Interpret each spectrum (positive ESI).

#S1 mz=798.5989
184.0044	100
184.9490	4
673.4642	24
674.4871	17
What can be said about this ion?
Composition C45H85NO8P+; not identified further. This scan alone may not settle the call. RT = 20.3 min

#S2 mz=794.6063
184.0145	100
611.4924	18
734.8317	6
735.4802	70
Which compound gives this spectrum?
Tentative composition C46H85NO7P+. This scan alone may not settle the call. RT = 20.1 min

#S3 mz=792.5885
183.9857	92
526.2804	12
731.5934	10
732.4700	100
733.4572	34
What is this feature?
Tentative composition C46H83NO7P+. This scan alone may not settle the call. Some main peaks are unassigned, so the spectrum may be mixed. RT = 20.0 min

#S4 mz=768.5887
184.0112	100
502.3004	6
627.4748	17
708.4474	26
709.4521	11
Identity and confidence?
Tentative composition C44H83NO7P+. This scan alone may not settle the call. Some main peaks are unassigned, so the spectrum may be mixed. RT = 20.3 min

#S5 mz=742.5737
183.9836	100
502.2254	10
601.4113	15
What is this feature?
Tentative composition C42H81NO7P+. This scan alone may not settle the call. Some main peaks are unassigned, so the spectrum may be mixed. RT = 20.2 min

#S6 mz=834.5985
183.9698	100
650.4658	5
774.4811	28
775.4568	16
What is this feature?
Tentative composition C48H85NO8P+. Some main peaks are unassigned, so the spectrum may be mixed. RT = 20.2 min

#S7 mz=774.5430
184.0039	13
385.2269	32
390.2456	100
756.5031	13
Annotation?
Composition C45H77NO7P+; not identified further. This scan alone may not settle the call. RT = 19.9 min

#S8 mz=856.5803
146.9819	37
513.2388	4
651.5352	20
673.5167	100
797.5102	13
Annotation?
A weak lead: PC 40:6, C48H84NO8P, [M+Na]+. RT = 20.3 min.
Assigned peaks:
- 146.9819 = C2H5NaO4P+
- 513.2388 = C27H39NaO6P+
- 651.5352 = C43H71O4+
- 797.5102 = C45H75NaO8P+

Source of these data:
Organism: Homo sapiens
Acquired on: LTQ Velos ETD
This injection: material: blood plasma; clinical group: undiagnosed disease network participant (proband or relative); method: LC-MS/MS lipidomics positive mode
Dataset: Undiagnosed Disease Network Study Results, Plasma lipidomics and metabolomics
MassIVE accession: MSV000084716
